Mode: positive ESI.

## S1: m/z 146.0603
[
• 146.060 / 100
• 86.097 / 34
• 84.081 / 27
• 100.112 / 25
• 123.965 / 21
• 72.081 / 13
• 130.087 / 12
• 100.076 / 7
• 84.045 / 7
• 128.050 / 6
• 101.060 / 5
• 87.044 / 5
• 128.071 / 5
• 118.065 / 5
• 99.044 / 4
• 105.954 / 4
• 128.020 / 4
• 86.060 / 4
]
Ion formula C9H8NO+; adduct and structure open. A better scan would help confirm this. Some main peaks are unassigned, so the spectrum may be mixed. Observed at 0.9 min.

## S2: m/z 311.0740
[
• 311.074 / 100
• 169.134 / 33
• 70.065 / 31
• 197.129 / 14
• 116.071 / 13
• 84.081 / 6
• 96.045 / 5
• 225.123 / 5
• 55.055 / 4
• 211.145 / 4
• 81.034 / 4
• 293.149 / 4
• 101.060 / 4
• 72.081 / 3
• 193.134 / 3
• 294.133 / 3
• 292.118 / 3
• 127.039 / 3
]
Low-mass fragments fit 127.039 C6H7O3+, 116.071 C5H10NO2+, 101.060 C5H9O2+, 96.045 C5H6NO+, 84.081 C5H10N+, 81.034 C5H5O+, 72.081 C4H10N+, 70.065 C4H8N+, 55.055 C4H7+. Possible markers: 84.081 (lysine or pipecolate immonium), 70.065 (proline immonium). No formula scored well. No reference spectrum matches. Observed at 0.9 min.

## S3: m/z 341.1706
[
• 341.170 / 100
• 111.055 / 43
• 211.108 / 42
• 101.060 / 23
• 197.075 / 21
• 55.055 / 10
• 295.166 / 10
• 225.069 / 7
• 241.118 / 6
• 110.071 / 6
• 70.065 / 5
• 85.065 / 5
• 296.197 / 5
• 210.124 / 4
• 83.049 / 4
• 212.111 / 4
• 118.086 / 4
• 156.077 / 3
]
[M+H]+ of C16H24N2O6; best candidate, uncertain: Miridesap, O=C(O)C1CCCN1C(=O)CCCCC(=O)N1CCCC1C(=O)O. A better scan would help confirm this. (p = 0.51). Observed at 0.9 min.
Peaks:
  m/z 341.170 C16H25N2O6+ precursor
  m/z 295.166 C15H23N2O4+ (loss of CH2O2)
  m/z 241.118 C11H17N2O4+
  m/z 211.108 C10H15N2O3+
  m/z 118.086 C5H12NO2+
  m/z 111.055 C5H7N2O+
  m/z 101.060 C5H9O2+
  m/z 85.065 C5H9O+
  m/z 83.049 C5H7O+
  m/z 70.065 C4H8N+
  m/z 55.055 C4H7+
Ranked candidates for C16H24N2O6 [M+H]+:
  Miridesap, O=C(O)C1CCCN1C(=O)CCCCC(=O)N1CCCC1C(=O)O 0.51
  not listed 0.49

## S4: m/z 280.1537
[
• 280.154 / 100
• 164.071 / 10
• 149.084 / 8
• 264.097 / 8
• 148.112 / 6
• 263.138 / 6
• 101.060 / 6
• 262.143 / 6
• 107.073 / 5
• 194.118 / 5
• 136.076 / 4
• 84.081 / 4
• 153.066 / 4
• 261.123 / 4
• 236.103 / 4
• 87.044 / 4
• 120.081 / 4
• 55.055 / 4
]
Ion formula probably C15H22NO4+. (p = 0.79). Observed at 0.9 min.
Peaks:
  m/z 280.154 C15H22NO4+ precursor
  m/z 262.143 C15H20NO3+ (loss of H2O)
  m/z 194.118 C11H16NO2+ (loss of C4H6O2)
  m/z 164.071 C9H10NO2+
  m/z 149.084 C9H11NO+•
  m/z 148.112 C10H14N+
  m/z 136.076 C8H10NO+
  m/z 120.081 C8H10N+
  m/z 107.073 C7H9N+•
  m/z 101.060 C5H9O2+
  m/z 87.044 C4H7O2+
  m/z 84.081 C5H10N+
  m/z 55.055 C4H7+

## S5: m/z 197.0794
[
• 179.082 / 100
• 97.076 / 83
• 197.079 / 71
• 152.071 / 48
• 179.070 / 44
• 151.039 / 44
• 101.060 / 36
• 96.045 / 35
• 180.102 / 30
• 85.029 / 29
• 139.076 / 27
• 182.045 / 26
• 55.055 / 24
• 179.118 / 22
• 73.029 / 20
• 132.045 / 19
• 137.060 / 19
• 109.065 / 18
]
Ion formula probably C8H14NaO4+. Observed at 0.9 min.

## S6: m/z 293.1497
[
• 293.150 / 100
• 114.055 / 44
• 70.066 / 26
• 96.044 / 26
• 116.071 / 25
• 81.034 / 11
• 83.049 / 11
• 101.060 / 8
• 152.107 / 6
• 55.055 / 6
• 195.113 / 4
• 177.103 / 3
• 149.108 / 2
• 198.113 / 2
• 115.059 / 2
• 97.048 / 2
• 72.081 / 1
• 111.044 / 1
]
Ion formula probably C15H21N2O4+. This spectrum alone may not be enough to confirm it. (p = 0.54). Observed at 0.9 min.
Peaks:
  m/z 293.150 C15H21N2O4+ precursor
  m/z 198.113 C10H16NO3+ (loss of C5H5NO)
  m/z 195.113 C10H15N2O2+ (loss of C5H6O2)
  m/z 177.103 C10H13N2O+
  m/z 152.107 C9H14NO+
  m/z 149.108 C9H13N2+
  m/z 116.071 C5H10NO2+
  m/z 114.055 C5H8NO2+
  m/z 101.060 C5H9O2+
  m/z 96.044 C5H6NO+
  m/z 83.049 C5H7O+
  m/z 81.034 C5H5O+
  m/z 70.066 C4H8N+
  m/z 55.055 C4H7+

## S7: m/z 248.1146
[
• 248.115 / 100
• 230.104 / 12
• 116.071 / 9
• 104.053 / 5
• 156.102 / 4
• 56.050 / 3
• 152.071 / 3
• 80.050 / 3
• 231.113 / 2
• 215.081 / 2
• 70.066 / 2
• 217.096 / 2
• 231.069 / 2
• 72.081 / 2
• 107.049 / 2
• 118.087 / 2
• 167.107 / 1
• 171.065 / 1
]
Ion formula probably C11H14N5O2+. (p = 0.54). Observed at 0.9 min.
Peaks:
  m/z 248.115 C11H14N5O2+ precursor
  m/z 230.104 C11H12N5O+ (loss of H2O)
  m/z 217.096 C10H11N5O+•
  m/z 215.081 C10H9N5O+•
  m/z 152.071 C8H10NO2+ (loss of C3H4N4)
  m/z 116.071 C5H10NO2+
  m/z 107.049 C7H7O+
  m/z 80.050 C5H6N+
  m/z 72.081 C4H10N+
  m/z 70.066 C4H8N+
  m/z 56.050 C3H6N+

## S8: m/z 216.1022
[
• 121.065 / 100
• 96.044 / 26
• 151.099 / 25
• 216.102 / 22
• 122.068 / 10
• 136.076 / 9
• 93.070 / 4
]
Ion formula probably C13H14NO2+. (p = 0.80). Observed at 0.9 min.
Peaks:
  m/z 216.102 C13H14NO2+ precursor
  m/z 136.076 C8H10NO+ (loss of C5H4O)
  m/z 121.065 C8H9O+ (loss of C5H5NO)
  m/z 96.044 C5H6NO+

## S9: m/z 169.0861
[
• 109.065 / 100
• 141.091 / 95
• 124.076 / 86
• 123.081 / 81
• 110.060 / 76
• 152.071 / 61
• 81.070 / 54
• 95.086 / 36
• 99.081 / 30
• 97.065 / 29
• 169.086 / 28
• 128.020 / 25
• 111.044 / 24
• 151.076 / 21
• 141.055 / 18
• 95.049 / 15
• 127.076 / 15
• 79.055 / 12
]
C9H13O3+; most likely C9H12O3 as [M+H]+. No structure assigned. (p = 0.87). Observed at 0.9 min.
Peaks:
  m/z 169.086 C9H13O3+ precursor
  m/z 151.076 C9H11O2+ (loss of H2O)
  m/z 141.091 C8H13O2+ (loss of CO)
  m/z 141.055 C7H9O3+ (loss of C2H4)
  m/z 127.076 C7H11O2+ (loss of C2H2O)
  m/z 123.081 C8H11O+ (loss of CH2O2)
  m/z 111.044 C6H7O2+ (loss of C3H6O)
  m/z 109.065 C7H9O+ (loss of C2H4O2)
  m/z 99.081 C6H11O+ (loss of C3H2O2)
  m/z 97.065 C6H9O+ (loss of C3H4O2)
  m/z 95.086 C7H11+ (loss of C2H2O3)
  m/z 95.049 C6H7O+ (loss of C3H6O2)
  m/z 81.070 C6H9+ (loss of C3H4O3)
  m/z 79.055 C6H7+ (loss of C3H6O3)

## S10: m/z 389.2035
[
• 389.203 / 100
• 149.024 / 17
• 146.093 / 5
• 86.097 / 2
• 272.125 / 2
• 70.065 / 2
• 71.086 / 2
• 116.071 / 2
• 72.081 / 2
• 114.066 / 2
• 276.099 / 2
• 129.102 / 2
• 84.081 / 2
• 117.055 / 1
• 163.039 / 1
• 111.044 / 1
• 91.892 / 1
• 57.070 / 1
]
Ion formula probably C16H29N4O7+. (p = 0.70). Observed at 0.9 min.
Peaks:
  m/z 389.203 C16H29N4O7+ precursor
  m/z 276.099 C13H14N3O4+
  m/z 272.125 C11H18N3O5+
  m/z 163.039 C9H7O3+
  m/z 149.024 C8H5O3+
  m/z 146.093 C5H12N3O2+
  m/z 129.102 C6H13N2O+
  m/z 117.055 C5H9O3+
  m/z 116.071 C5H10NO2+
  m/z 114.066 C4H8N3O+
  m/z 111.044 C6H7O2+
  m/z 86.097 C5H12N+
  m/z 84.081 C5H10N+
  m/z 72.081 C4H10N+
  m/z 71.086 C5H11+
  m/z 70.065 C4H8N+
  m/z 57.070 C4H9+

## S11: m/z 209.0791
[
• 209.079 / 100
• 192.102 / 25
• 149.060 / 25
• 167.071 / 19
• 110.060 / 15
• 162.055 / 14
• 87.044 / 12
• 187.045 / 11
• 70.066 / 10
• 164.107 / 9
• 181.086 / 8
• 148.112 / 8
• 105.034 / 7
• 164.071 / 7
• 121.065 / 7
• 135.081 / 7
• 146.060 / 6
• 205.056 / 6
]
Low-mass fragments fit 135.081 C9H11O+, 121.065 C8H9O+, 87.044 C4H7O2+, 70.066 C4H8N+. Possible markers: 70.066 (proline immonium). No formula scored well. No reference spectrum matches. Observed at 0.9 min.

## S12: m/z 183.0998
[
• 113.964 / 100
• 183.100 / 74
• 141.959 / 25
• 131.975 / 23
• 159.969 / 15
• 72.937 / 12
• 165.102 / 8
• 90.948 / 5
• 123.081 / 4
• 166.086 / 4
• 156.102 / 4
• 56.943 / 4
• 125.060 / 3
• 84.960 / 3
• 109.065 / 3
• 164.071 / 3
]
Reads as inorganic or metal-containing ion. (p = 0.80). Observed at 0.9 min.

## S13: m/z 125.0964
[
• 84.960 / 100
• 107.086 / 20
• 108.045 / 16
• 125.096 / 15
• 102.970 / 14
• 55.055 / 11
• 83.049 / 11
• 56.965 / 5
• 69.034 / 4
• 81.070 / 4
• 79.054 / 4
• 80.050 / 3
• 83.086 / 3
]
C8H13O+; most likely C8H12O as [M+H]+. No structure assigned. Some main peaks are unassigned, so the spectrum may be mixed. Observed at 0.9 min.

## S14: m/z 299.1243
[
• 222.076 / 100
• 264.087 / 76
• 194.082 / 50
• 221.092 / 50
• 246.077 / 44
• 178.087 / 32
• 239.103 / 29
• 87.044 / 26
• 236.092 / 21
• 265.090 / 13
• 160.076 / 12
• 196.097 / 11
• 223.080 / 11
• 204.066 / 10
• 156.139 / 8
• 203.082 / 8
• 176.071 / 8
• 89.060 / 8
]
Ion formula probably C13H19N2O6+. (p = 0.74). Observed at 1.0 min.
Peaks:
  m/z 264.087 C13H14NO5+ (loss of H2O + NH3)
  m/z 246.077 C13H12NO4+ (loss of 2 H2O + NH3)
  m/z 239.103 C11H15N2O4+ (loss of C2H4O2)
  m/z 236.092 C12H14NO4+ (loss of CH5NO2)
  m/z 222.076 C11H12NO4+ (loss of C2H7NO2)
  m/z 221.092 C11H13N2O3+ (loss of C2H6O3)
  m/z 204.066 C11H10NO3+ (loss of C2H9NO3)
  m/z 203.082 C11H11N2O2+ (loss of C2H8O4)
  m/z 196.097 C10H14NO3+
  m/z 194.082 C10H12NO3+
  m/z 178.087 C10H12NO2+
  m/z 176.071 C10H10NO2+
  m/z 160.076 C10H10NO+
  m/z 89.060 C4H9O2+
  m/z 87.044 C4H7O2+
Ranked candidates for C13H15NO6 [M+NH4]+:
  O=C(O)CCc1cc(O)c2n(c1=O)C(C(=O)O)CCC2 0.16
  not listed 0.84

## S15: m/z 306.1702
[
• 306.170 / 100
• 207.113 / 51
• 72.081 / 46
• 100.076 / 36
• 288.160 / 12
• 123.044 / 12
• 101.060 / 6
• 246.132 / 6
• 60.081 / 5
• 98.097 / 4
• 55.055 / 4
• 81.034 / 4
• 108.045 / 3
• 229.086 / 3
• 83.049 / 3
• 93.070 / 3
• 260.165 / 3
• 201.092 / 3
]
Ion formula probably C17H24NO4+. (p = 0.87). Observed at 1.0 min.
Peaks:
  m/z 306.170 C17H24NO4+ precursor
  m/z 288.160 C17H22NO3+ (loss of H2O)
  m/z 260.165 C16H22NO2+ (loss of CH2O2)
  m/z 229.086 C14H13O3+ (loss of C3H11NO)
  m/z 201.092 C13H13O2+
  m/z 123.044 C7H7O2+
  m/z 108.045 C6H6NO+
  m/z 101.060 C5H9O2+
  m/z 100.076 C5H10NO+
  m/z 98.097 C6H12N+
  m/z 93.070 C7H9+
  m/z 83.049 C5H7O+
  m/z 81.034 C5H5O+
  m/z 72.081 C4H10N+
  m/z 60.081 C3H10N+
  m/z 55.055 C4H7+

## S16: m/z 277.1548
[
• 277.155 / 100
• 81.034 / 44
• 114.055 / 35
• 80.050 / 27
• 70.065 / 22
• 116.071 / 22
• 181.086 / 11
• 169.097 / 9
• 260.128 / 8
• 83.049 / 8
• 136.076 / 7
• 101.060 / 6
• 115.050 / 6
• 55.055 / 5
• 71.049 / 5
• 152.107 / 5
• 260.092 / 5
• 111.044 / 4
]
[M]+ of C15H21N2O3; best candidate, uncertain: O=C(O)C1CCCN1C(=O)CCCC[n+]1ccccc1. Likely class: Carboxylic acids and derivatives. A better scan would help confirm this. (p = 0.60). Observed at 1.0 min.
Peaks:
  m/z 277.155 C15H21N2O3+ precursor
  m/z 260.128 C15H18NO3+ (loss of NH3)
  m/z 181.086 C10H13O3+ (loss of C5H8N2)
  m/z 169.097 C8H13N2O2+
  m/z 152.107 C9H14NO+
  m/z 136.076 C8H10NO+
  m/z 116.071 C5H10NO2+
  m/z 115.050 C4H7N2O2+
  m/z 114.055 C5H8NO2+
  m/z 111.044 C6H7O2+
  m/z 101.060 C5H9O2+
  m/z 83.049 C5H7O+
  m/z 81.034 C5H5O+
  m/z 80.050 C5H6N+
  m/z 71.049 C4H7O+
  m/z 70.065 C4H8N+
  m/z 55.055 C4H7+
Ranked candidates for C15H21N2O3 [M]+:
  O=C(O)C1CCCN1C(=O)CCCC[n+]1ccccc1 0.60
  not listed 0.40

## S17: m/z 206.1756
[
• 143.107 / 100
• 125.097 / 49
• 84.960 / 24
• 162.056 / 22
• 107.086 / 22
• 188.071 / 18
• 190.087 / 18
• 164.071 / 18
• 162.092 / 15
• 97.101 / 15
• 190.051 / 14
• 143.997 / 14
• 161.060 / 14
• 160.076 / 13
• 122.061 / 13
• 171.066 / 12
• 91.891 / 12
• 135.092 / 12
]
Ion formula probably C10H24NO3+. Observed at 1.0 min.

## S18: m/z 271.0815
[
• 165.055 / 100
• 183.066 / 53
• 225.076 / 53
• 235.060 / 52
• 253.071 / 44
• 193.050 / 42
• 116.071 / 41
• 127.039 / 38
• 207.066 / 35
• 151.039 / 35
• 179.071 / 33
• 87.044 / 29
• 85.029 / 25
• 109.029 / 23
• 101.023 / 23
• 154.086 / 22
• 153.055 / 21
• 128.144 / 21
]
Precursor loses H2O to 253.071, 2 H2O to 235.060, CH2O2 to 225.076, CH2O2 + H2O to 207.066. Low-mass fragments fit 153.055 C8H9O3+, 127.039 C6H7O3+, 116.071 C5H10NO2+, 109.029 C6H5O2+, 101.023 C4H5O3+, 87.044 C4H7O2+, 85.029 C4H5O2+. No formula scored well. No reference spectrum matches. Observed at 1.0 min.

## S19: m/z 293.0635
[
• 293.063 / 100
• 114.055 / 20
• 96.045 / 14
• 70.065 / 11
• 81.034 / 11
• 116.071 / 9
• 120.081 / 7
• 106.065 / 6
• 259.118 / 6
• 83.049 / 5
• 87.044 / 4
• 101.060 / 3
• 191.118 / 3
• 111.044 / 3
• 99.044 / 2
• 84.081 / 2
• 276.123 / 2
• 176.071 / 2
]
Low-mass fragments fit 116.071 C5H10NO2+, 114.055 C5H8NO2+, 111.044 C6H7O2+, 106.065 C7H8N+, 101.060 C5H9O2+, 99.044 C5H7O2+, 96.045 C5H6NO+, 87.044 C4H7O2+, 84.081 C5H10N+, 83.049 C5H7O+, 81.034 C5H5O+, 70.065 C4H8N+. Possible markers: 70.065 (proline immonium). No formula scored well. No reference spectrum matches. Observed at 1.0 min.

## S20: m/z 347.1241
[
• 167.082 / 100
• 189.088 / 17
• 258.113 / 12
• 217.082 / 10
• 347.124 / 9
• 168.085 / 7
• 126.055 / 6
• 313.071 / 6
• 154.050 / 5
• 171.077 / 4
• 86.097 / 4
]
C17H19N2O6+; most likely C17H18N2O6 as [M+H]+. No structure assigned. (p = 0.75). Observed at 1.0 min.
Peaks:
  m/z 347.124 C17H19N2O6+ precursor
  m/z 258.113 C15H16NO3+ (loss of C2H3NO3)
  m/z 217.082 C8H13N2O5+
  m/z 189.088 C7H13N2O4+
  m/z 167.082 C8H11N2O2+
  m/z 154.050 C7H8NO3+
  m/z 126.055 C6H8NO2+

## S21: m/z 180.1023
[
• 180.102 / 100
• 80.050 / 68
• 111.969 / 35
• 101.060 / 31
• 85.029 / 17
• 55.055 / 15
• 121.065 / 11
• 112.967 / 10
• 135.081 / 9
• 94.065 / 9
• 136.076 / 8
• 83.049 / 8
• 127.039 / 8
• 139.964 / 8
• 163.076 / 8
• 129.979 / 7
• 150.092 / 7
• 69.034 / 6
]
Ion formula probably C10H14NO2+. (p = 0.85). Observed at 1.0 min.
Peaks:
  m/z 180.102 C10H14NO2+ precursor
  m/z 163.076 C10H11O2+ (loss of NH3)
  m/z 150.092 C9H12NO+ (loss of CH2O)
  m/z 136.076 C8H10NO+ (loss of C2H4O)
  m/z 135.081 C9H11O+ (loss of CH3NO)
  m/z 121.065 C8H9O+ (loss of C2H5NO)
  m/z 101.060 C5H9O2+ (loss of C5H5N)
  m/z 94.065 C6H8N+ (loss of C4H6O2)
  m/z 85.029 C4H5O2+ (loss of C6H9N)
  m/z 83.049 C5H7O+ (loss of C5H7NO)
  m/z 80.050 C5H6N+
  m/z 69.034 C4H5O+
  m/z 55.055 C4H7+

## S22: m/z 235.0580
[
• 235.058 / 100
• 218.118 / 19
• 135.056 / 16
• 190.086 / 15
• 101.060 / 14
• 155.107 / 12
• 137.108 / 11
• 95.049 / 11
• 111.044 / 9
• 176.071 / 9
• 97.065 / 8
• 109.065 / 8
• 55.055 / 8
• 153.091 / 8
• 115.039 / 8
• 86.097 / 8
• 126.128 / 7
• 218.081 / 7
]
Low-mass fragments fit 115.039 C5H7O3+, 111.044 C6H7O2+, 109.065 C7H9O+, 101.060 C5H9O2+, 97.065 C6H9O+, 95.049 C6H7O+, 86.097 C5H12N+, 55.055 C4H7+. Possible markers: 86.097 (leucine or isoleucine immonium). No formula scored well. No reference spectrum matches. Observed at 1.0 min.

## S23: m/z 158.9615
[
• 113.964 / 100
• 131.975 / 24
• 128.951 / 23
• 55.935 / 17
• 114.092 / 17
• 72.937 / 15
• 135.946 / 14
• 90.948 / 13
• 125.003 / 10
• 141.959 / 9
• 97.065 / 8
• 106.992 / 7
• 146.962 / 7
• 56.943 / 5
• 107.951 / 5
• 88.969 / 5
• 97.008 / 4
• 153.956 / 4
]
Reads as inorganic or metal-containing ion. (p = 0.80). Observed at 1.0 min.

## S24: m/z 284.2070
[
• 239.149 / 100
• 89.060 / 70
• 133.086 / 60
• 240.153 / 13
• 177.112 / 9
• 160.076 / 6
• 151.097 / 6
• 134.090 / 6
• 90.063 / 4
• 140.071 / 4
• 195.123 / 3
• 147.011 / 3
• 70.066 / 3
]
[M+NH4]+ of C12H26O6; best candidate, uncertain: 3,6,9,12,15-Pentaoxaheptadecan-1-ol, CCOCCOCCOCCOCCOCCO. Likely class: Organooxygen compounds. (p = 0.53). Observed at 1.0 min.
Peaks:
  m/z 239.149 C10H23O6+ (loss of C2H7N)
  m/z 151.097 C6H15O4+
  m/z 133.086 C6H13O3+
  m/z 89.060 C4H9O2+
Ranked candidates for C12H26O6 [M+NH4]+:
  3,6,9,12,15-Pentaoxaheptadecan-1-ol, CCOCCOCCOCCOCCOCCO 0.53
  not listed 0.47

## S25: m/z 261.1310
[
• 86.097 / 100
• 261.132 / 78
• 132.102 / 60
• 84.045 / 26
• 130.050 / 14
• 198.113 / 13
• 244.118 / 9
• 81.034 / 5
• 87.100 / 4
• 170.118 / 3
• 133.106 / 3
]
Low-mass fragments fit 132.102 C6H14NO2+, 86.097 C5H12N+, 84.045 C4H6NO+. Possible markers: 86.097 (leucine or isoleucine immonium), 84.045 (glutamate or glutamine fragment). No formula scored well. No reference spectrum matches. Observed at 1.0 min.

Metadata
Source: Homo sapiens
MS platform: Q Exactive
Study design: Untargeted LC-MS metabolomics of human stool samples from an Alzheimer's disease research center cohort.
Material: stool
Dataset: U19 Stanford ADRC Samples
Keywords: metabolomics, stool samples
